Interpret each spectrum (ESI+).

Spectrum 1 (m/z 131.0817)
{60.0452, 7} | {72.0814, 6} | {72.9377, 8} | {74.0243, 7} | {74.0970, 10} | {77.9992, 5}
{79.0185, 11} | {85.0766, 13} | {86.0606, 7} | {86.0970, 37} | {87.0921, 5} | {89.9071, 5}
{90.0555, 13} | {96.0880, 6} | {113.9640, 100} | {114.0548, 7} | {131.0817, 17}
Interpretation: Likely formula C5H10N2O2 ([M+H]+, ion C5H11N2O2+). Much of the strong signal is not assigned to this ion. Retention time: 161 s.

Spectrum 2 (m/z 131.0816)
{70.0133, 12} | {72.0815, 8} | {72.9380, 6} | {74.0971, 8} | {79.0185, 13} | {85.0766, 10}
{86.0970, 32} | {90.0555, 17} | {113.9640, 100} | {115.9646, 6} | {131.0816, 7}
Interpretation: Tentative composition C5H11N2O2+. This spectrum alone may not be enough to confirm it. Much of the strong signal is not assigned to this ion. Retention time: 207 s.

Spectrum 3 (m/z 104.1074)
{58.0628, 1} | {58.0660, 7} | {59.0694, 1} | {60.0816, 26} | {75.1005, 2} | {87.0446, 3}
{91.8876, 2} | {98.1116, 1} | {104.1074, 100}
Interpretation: Likely Choline, C[N+](C)(C)CCO (C5H14NO, [M]+). Likely class: Organonitrogen compounds. Retention time: 312 s.
Fragment ions: 58.0660 C3H8N+ dimethyliminium | 60.0816 C3H10N+ protonated trimethylamine | 104.1074 C5H14NO+ precursor
Chance of each structure: 76% Choline, C[N+](C)(C)CCO as [M]+ | 3% 1-(trimethylazaniumyl)ethanolate, CC([O-])[N+](C)(C)C as [M+H]+ | 21% not listed

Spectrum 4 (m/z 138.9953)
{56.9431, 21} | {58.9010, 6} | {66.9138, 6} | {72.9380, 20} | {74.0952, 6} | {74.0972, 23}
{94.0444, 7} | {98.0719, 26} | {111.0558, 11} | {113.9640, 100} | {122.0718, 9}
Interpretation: Probably not a sample metabolite as such: iron adduct ion, FeC4H7N2+. Retention time: 361 s.

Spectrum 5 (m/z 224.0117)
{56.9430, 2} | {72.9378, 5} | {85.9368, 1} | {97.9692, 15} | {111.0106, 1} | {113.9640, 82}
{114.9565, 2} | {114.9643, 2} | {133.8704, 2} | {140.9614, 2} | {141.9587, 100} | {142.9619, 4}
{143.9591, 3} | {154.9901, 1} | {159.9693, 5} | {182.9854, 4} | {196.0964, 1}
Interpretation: Reads as inorganic or metal-containing ion. Retention time: 374 s.

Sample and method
Sample origin: Homo sapiens
Mass spectrometer: Q Exactive
Study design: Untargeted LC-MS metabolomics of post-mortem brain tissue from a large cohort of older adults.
Sample: material: brain tissue
Study: ROSMAP - U19-600 LCMS Metabolomics Sample Cohort
